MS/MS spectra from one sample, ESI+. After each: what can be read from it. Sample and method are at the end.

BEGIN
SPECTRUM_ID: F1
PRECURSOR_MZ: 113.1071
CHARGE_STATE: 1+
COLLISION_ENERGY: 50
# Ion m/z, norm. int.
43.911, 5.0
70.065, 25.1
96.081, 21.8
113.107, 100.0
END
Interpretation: C6H13N2+; most likely C6H12N2 as [M+H]+. No structure assigned. (p = 0.80) The spectrum may be mixed. RT = 16.6 min.
Assigned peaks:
  70.065: C4H8N+ loss of C2H5N
  96.081: C6H10N+ loss of NH3
  113.107: C6H13N2+ (precursor)

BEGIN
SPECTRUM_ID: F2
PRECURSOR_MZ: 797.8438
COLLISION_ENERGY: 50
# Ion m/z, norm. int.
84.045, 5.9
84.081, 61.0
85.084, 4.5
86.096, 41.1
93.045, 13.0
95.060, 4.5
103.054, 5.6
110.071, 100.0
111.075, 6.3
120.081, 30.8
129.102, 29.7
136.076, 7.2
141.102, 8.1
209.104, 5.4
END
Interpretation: Fragments with one fitting formula: 141.102 C7H13N2O+, 136.076 C8H10NO+, 129.102 C6H13N2O+, 120.081 C8H10N+, 110.071 C5H8N3+, 103.054 C8H7+, 93.045 C5H5N2+, 86.096 C5H12N+, 84.081 C5H10N+, 84.045 C4H6NO+. The spectrum may be mixed. RT = 16.6 min

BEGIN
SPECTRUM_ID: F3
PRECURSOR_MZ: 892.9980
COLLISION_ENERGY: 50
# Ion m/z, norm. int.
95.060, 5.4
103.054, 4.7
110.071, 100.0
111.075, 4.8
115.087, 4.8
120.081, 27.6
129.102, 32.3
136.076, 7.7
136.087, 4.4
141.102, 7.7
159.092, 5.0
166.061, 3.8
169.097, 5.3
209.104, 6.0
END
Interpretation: Fragments with one fitting formula: 169.097 C8H13N2O2+, 159.092 C10H11N2+, 141.102 C7H13N2O+, 136.076 C8H10NO+, 129.102 C6H13N2O+, 120.081 C8H10N+, 110.071 C5H8N3+, 95.060 C5H7N2+. The spectrum may be mixed. RT = 16.6 min

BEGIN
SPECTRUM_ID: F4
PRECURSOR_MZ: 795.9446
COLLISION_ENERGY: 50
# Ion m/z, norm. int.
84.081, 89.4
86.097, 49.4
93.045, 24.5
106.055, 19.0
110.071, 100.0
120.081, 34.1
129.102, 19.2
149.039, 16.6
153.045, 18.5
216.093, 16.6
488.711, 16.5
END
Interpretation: Fragments with one fitting formula: 129.102 C6H13N2O+, 120.081 C8H10N+, 110.071 C5H8N3+, 93.045 C5H5N2+, 86.097 C5H12N+, 84.081 C5H10N+. The spectrum may be mixed. RT = 16.6 min

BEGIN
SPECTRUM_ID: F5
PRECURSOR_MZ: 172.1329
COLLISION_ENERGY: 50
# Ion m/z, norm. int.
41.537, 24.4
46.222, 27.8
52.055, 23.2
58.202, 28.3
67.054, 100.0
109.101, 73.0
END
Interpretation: Composition C9H18NO2+; not identified further. (p = 0.99). RT = 16.6 min.
Assigned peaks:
  67.054: C5H7+ loss of C4H11NO2
  109.101: C8H13+ loss of CH5NO2

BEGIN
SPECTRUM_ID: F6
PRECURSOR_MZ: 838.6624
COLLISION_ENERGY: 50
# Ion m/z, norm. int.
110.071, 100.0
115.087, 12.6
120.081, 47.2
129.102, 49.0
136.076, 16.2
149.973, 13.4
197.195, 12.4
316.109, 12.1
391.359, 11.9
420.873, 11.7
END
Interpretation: Fragments with one fitting formula: 136.076 C8H10NO+, 129.102 C6H13N2O+, 120.081 C8H10N+, 115.087 C5H11N2O+, 110.071 C5H8N3+. The spectrum may be mixed. RT = 16.6 min

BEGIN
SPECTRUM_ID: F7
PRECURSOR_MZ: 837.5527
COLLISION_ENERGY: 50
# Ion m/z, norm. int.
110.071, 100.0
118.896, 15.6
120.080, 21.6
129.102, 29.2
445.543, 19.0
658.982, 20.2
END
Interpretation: Fragments with one fitting formula: 129.102 C6H13N2O+, 120.080 C8H10N+, 110.071 C5H8N3+. The spectrum may be mixed. RT = 16.5 min

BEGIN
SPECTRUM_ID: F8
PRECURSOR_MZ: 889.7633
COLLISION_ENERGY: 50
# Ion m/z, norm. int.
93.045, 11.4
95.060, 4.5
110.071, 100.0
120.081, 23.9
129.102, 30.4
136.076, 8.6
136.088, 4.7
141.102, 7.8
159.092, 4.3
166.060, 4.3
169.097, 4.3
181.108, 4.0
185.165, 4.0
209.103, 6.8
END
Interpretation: Fragments with one fitting formula: 141.102 C7H13N2O+, 136.076 C8H10NO+, 129.102 C6H13N2O+, 120.081 C8H10N+, 110.071 C5H8N3+, 93.045 C5H5N2+. The spectrum may be mixed. RT = 16.6 min

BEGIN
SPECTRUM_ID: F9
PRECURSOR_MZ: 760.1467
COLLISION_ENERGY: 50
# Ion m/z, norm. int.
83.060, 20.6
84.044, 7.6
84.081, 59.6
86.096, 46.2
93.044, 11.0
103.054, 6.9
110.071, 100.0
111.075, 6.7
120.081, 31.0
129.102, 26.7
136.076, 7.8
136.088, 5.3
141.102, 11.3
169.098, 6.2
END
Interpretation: Fragments with one fitting formula: 141.102 C7H13N2O+, 136.076 C8H10NO+, 129.102 C6H13N2O+, 120.081 C8H10N+, 110.071 C5H8N3+, 103.054 C8H7+, 93.044 C5H5N2+, 86.096 C5H12N+, 84.081 C5H10N+, 84.044 C4H6NO+, 83.060 C4H7N2+. RT = 16.6 min

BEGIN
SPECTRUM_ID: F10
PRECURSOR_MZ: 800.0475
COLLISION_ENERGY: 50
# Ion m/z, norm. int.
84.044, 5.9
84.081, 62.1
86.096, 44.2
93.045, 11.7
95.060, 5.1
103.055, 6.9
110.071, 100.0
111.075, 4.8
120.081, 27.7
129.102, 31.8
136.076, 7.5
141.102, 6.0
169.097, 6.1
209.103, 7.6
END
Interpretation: Fragments with one fitting formula: 169.097 C8H13N2O2+, 141.102 C7H13N2O+, 136.076 C8H10NO+, 129.102 C6H13N2O+, 120.081 C8H10N+, 110.071 C5H8N3+, 103.055 C8H7+, 95.060 C5H7N2+, 93.045 C5H5N2+, 86.096 C5H12N+, 84.081 C5H10N+, 84.044 C4H6NO+. The spectrum may be mixed. RT = 16.6 min

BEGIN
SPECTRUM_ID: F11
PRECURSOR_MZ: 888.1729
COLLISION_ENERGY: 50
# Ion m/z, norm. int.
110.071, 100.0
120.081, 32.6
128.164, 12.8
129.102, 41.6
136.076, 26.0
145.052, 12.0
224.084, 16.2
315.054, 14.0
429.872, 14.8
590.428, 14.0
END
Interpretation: Fragments with one fitting formula: 136.076 C8H10NO+, 129.102 C6H13N2O+, 120.081 C8H10N+, 110.071 C5H8N3+. The spectrum may be mixed. RT = 16.6 min

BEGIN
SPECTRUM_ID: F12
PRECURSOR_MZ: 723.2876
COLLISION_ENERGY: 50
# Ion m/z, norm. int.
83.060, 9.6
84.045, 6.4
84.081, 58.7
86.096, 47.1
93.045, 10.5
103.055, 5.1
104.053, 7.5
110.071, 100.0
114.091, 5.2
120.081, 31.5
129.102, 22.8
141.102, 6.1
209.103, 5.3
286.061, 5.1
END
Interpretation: Fragments with one fitting formula: 129.102 C6H13N2O+, 120.081 C8H10N+, 114.091 C6H12NO+, 110.071 C5H8N3+, 103.055 C8H7+, 93.045 C5H5N2+, 86.096 C5H12N+, 84.081 C5H10N+, 84.045 C4H6NO+, 83.060 C4H7N2+. Ranked ion formulas (unconfirmed): C37H47N4O7S2+ (89% of fragment height). RT = 16.6 min

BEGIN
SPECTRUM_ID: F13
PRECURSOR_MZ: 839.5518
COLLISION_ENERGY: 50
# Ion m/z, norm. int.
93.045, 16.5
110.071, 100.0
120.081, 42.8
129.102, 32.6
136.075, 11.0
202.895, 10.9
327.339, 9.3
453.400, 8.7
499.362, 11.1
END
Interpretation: Fragments with one fitting formula: 136.075 C8H10NO+, 129.102 C6H13N2O+, 120.081 C8H10N+, 110.071 C5H8N3+, 93.045 C5H5N2+. The spectrum may be mixed. RT = 16.6 min

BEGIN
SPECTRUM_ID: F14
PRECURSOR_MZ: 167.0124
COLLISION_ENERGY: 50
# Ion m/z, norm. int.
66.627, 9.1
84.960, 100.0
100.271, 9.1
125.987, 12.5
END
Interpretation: Likely calcium adduct ion: CaC5H7N2O2+. This scan alone may not settle the call. (p = 0.74). RT = 16.6 min

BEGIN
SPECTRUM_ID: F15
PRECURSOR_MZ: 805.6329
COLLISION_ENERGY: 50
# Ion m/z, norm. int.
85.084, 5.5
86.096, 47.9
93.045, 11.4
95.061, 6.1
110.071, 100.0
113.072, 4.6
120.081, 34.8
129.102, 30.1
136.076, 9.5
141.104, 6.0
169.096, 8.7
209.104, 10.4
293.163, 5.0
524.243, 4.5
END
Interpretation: Fragments with one fitting formula: 136.076 C8H10NO+, 129.102 C6H13N2O+, 120.081 C8H10N+, 110.071 C5H8N3+, 93.045 C5H5N2+, 86.096 C5H12N+. The spectrum may be mixed. RT = 16.6 min

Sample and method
Species: Homo sapiens (uninfected)
Acquired on: Thermo Orbitrap Exploris 240
Run details: treatment: vehicle (DMSO); health: uninfected; time: 12 h; material: red blood cells; chromatography: HILIC; Atlantis Premier BEH Z-HILIC (100 x 2.1mm, 1.7um)
Title: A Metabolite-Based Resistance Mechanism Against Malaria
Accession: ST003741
